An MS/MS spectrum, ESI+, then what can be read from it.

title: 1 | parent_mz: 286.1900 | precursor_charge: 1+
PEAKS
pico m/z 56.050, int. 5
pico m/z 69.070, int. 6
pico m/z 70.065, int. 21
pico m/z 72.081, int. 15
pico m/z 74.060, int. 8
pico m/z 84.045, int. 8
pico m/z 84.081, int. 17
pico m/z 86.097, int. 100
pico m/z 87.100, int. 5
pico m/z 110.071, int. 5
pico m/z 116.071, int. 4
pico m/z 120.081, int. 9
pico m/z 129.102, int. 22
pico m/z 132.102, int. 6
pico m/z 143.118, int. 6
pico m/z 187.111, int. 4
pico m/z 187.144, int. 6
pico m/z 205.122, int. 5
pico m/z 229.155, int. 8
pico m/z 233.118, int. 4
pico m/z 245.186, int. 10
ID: By mass alone: 120.081 C8H10N+, 86.097 C5H12N+, 84.081 C5H10N+, 84.045 C4H6NO+, 74.060 C3H8NO+, 72.081 C4H10N+, 70.065 C4H8N+, 69.070 C5H9+, 56.050 C3H6N+. Commonly read as 86.097 (leucine or isoleucine immonium), 84.081 (lysine or pipecolate immonium), 70.065 (proline immonium), though other structures fit. Formula: undetermined. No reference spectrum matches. RT = 2.0 min

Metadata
Sample origin: Rattus norvegicus
Mass spectrometer: Q Exactive
This injection: material: feces
Study: ONR RatStudy
MassIVE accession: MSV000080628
